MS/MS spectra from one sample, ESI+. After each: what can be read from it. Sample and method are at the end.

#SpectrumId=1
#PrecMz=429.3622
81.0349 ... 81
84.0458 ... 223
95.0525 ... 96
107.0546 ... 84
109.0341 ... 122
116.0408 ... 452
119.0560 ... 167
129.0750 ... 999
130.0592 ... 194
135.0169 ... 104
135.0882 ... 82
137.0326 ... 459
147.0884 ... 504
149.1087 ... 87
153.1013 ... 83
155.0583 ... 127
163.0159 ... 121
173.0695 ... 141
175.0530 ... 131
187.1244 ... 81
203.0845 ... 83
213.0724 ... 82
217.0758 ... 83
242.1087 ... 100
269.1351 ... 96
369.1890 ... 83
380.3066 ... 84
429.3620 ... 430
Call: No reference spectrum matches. No formula scored well. Retention time: 316 s.

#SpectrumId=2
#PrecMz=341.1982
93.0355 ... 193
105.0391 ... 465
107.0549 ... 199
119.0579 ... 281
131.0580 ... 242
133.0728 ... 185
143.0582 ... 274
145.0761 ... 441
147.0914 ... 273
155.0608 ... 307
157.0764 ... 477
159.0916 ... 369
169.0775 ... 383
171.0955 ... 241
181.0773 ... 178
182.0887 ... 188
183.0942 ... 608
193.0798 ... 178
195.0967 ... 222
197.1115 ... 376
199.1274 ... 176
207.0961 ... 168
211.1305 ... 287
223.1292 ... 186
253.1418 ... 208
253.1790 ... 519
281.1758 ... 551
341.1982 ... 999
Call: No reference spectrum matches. No formula scored well. Precursor loses C2H4O2 to 281.1758. Fragments with one fitting formula: 159.0916 C10H11N2+, 157.0764 C10H9N2+, 155.0608 C10H7N2+, 147.0914 C9H11N2+, 145.0761 C9H9N2+. Possible markers: 159.0916 (tryptophan immonium). Retention time: 318 s.

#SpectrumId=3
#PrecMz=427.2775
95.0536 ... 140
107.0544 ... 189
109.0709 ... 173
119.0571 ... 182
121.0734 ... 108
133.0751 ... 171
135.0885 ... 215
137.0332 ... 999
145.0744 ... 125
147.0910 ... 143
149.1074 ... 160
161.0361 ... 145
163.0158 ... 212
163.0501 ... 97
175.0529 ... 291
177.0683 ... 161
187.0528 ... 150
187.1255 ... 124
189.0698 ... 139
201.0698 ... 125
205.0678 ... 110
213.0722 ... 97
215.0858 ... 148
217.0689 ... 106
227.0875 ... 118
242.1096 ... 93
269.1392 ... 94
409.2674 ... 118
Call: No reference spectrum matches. No formula scored well. Fragments with one fitting formula: 149.1074 C9H13N2+. Retention time: 318 s.

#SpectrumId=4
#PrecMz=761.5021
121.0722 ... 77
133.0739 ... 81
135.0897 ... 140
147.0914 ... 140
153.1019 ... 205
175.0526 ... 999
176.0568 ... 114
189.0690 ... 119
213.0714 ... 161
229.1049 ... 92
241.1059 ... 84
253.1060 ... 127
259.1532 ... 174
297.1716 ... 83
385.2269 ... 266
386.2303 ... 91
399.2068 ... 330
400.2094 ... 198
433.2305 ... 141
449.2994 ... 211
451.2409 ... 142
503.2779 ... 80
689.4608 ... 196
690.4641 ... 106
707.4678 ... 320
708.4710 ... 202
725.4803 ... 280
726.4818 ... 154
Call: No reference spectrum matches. No formula scored well. Precursor loses 2 H2O to 725.4803, 3 H2O to 707.4678. Fragments with one fitting formula: 153.1019 C8H13N2O+, 147.0914 C9H11N2+. Retention time: 324 s.

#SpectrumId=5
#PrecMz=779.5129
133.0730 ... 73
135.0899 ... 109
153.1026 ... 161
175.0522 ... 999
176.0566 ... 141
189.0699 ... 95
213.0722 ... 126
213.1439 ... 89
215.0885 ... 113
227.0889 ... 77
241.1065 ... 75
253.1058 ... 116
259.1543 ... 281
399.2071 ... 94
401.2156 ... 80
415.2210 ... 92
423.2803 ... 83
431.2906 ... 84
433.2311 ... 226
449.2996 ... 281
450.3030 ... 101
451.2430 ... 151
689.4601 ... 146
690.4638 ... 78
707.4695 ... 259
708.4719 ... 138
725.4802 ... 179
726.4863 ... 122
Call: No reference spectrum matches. No formula scored well. Precursor loses 3 H2O to 725.4802. Fragments with one fitting formula: 153.1026 C8H13N2O+. Retention time: 328 s.

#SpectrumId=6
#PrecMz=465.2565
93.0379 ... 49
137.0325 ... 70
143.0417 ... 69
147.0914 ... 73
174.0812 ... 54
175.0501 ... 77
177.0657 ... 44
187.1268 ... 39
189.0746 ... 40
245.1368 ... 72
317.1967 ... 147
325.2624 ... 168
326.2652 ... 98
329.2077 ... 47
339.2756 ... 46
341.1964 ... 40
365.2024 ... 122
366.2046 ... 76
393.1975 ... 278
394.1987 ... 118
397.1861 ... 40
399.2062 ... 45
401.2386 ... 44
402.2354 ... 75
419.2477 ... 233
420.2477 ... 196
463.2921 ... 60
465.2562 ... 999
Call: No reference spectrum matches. No formula scored well. Precursor loses CH2O2 + H2O to 401.2386. Fragments with one fitting formula: 147.0914 C9H11N2+. Retention time: 330 s.

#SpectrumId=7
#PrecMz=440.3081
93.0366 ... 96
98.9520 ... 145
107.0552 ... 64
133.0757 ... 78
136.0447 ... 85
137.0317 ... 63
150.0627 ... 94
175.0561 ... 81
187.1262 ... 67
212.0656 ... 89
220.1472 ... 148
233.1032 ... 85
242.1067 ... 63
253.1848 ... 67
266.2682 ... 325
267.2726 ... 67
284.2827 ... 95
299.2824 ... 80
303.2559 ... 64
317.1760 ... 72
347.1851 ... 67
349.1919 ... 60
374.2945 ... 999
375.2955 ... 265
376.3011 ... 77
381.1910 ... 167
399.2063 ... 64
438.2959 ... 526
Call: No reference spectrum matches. No formula scored well. Fragments with one fitting formula: 133.0757 C8H9N2+. Retention time: 331 s.

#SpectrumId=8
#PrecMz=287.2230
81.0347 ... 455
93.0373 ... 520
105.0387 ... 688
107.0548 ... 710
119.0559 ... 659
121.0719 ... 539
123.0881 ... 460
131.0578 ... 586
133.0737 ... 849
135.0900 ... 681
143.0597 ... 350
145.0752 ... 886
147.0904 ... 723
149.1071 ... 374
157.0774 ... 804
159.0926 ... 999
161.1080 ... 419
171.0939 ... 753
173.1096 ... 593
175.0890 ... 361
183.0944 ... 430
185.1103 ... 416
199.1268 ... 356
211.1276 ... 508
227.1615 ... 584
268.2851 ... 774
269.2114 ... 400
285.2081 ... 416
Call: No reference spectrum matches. No formula scored well. Precursor loses H2O to 269.2114. Fragments with one fitting formula: 149.1071 C9H13N2+. Retention time: 332 s.

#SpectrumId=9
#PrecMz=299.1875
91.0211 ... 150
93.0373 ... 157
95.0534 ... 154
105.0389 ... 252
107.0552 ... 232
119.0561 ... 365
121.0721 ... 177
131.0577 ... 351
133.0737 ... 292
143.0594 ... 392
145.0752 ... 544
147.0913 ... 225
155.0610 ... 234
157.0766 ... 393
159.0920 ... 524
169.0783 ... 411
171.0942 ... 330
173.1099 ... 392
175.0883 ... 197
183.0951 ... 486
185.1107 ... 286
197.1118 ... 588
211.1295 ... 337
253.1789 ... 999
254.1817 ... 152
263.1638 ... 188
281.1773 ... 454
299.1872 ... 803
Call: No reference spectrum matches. No formula scored well. Precursor loses H2O to 281.1773. Fragments with one fitting formula: 159.0920 C10H11N2+, 157.0766 C10H9N2+, 155.0610 C10H7N2+, 147.0913 C9H11N2+. Possible markers: 159.0920 (tryptophan immonium). Retention time: 334 s.

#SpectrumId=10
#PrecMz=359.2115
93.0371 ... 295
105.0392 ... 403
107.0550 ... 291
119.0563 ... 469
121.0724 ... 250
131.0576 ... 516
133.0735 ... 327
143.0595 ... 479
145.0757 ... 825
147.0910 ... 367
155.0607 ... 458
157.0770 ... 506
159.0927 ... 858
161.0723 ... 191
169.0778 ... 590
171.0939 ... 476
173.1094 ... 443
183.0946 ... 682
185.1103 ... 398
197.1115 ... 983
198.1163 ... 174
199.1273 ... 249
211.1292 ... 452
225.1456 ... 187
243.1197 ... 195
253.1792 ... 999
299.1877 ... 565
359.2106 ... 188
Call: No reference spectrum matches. No formula scored well. Fragments with one fitting formula: 155.0607 C10H7N2+, 145.0757 C9H9N2+. Retention time: 334 s.

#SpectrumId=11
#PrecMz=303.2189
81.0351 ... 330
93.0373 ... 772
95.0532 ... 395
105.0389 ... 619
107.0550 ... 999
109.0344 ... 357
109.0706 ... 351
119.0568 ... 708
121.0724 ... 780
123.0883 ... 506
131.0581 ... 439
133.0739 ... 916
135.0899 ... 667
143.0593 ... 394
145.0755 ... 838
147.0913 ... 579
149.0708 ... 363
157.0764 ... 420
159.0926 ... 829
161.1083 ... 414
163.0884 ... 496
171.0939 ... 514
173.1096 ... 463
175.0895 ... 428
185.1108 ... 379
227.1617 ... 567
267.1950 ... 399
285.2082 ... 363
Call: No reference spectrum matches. No formula scored well. Precursor loses H2O to 285.2082. Fragments with one fitting formula: 157.0764 C10H9N2+, 147.0913 C9H11N2+, 145.0755 C9H9N2+. Retention time: 335 s.

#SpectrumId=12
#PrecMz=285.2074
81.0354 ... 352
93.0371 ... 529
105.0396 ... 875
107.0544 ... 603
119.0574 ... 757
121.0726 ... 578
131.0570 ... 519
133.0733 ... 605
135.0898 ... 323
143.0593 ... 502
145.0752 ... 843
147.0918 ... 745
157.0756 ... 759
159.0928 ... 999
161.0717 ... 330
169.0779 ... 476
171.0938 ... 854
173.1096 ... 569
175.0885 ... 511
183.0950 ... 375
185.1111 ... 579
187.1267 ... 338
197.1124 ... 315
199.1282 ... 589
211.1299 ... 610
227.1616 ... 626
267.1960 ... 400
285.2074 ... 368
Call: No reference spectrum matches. No formula scored well. Precursor loses H2O to 267.1960. Fragments with one fitting formula: 157.0756 C10H9N2+, 147.0918 C9H11N2+. Retention time: 336 s.

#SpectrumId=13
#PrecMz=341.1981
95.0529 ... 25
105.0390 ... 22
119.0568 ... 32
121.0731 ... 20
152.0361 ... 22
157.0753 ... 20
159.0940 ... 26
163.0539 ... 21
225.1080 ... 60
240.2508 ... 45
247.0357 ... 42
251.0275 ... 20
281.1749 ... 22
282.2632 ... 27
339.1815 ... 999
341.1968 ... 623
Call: Ion formula C18H29O6+; adduct and structure open. May be an in-source fragment. Retention time: 340 s.

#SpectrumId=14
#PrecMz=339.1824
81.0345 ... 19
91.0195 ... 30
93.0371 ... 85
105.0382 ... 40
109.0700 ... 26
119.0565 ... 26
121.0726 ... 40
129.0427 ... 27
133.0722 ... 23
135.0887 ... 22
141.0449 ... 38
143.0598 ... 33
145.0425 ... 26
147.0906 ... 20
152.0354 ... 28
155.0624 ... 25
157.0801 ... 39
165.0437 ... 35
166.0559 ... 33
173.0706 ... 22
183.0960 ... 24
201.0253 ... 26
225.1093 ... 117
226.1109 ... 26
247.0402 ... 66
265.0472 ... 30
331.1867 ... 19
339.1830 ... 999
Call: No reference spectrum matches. No formula scored well. Fragments with one fitting formula: 143.0598 C9H7N2+, 141.0449 C9H5N2+. Retention time: 341 s.

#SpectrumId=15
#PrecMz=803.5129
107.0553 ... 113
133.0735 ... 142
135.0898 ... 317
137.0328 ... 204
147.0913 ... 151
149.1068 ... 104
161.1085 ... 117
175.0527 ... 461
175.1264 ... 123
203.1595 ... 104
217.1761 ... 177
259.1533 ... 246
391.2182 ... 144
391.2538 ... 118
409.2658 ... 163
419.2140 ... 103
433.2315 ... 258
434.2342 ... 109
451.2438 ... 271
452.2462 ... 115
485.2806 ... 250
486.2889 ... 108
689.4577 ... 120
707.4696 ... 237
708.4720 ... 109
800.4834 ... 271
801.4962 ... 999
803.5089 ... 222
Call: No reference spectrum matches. No formula scored well. Fragments with one fitting formula: 149.1068 C9H13N2+, 147.0913 C9H11N2+. Retention time: 343 s.

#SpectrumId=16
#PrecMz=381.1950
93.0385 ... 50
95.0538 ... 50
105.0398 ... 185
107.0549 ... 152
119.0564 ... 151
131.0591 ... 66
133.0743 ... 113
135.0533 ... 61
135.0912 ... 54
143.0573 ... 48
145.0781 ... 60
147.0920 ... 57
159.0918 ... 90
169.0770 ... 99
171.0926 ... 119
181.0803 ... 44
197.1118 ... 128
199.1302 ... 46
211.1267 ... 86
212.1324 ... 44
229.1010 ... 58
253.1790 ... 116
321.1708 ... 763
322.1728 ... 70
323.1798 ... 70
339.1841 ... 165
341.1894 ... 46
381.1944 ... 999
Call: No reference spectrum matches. No formula scored well. Precursor loses C2H2O to 339.1841. Fragments with one fitting formula: 159.0918 C10H11N2+, 147.0920 C9H11N2+, 135.0912 C8H11N2+. Retention time: 345 s.

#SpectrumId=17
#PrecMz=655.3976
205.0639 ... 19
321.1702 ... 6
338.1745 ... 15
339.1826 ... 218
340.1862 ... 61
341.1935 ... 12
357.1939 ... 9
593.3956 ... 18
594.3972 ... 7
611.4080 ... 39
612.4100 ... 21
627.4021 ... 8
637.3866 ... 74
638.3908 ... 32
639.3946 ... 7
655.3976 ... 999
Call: Ion C40H56NaO6+, likely [M+Na]+ of C40H56O6; structure open. Retention time: 347 s.

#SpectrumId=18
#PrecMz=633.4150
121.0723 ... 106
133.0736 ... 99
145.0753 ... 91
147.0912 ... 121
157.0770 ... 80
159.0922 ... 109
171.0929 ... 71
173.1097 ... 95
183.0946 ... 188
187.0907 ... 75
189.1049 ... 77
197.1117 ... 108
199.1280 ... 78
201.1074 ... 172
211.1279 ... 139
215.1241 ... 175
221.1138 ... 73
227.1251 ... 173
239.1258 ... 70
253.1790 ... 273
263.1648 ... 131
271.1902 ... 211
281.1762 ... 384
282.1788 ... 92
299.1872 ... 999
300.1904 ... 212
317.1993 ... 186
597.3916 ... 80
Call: Ion formula C40H57O6+; adduct and structure open. This ion alone may not settle the call. Retention time: 347 s.

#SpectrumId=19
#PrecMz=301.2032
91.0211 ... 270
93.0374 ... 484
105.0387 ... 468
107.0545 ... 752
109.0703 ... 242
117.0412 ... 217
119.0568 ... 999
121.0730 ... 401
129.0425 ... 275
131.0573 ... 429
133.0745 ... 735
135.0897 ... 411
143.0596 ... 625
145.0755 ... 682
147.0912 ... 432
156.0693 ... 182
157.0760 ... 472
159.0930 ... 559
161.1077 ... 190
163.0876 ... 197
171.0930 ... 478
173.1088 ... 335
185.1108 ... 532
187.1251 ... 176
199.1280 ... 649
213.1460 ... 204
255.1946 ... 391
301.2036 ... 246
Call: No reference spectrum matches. No formula scored well. Fragments with one fitting formula: 161.1077 C10H13N2+, 157.0760 C10H9N2+, 147.0912 C9H11N2+, 145.0755 C9H9N2+. Retention time: 354 s.

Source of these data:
Organism: Sarcophyton glaucum
Instrument: maXis
Preparation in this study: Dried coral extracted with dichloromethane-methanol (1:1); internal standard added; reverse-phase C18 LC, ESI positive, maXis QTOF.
This injection: material: soft coral tissue, dried; genotype: clade F; method: C18 reverse phase, ESI positive, maXis; latitude and longitude as deposited: 7.27 N, 134.53 E; extract: dichloromethane-methanol (1:1)
Study: Sarcophyton coral samples from Palau
Keywords: coral
Accession: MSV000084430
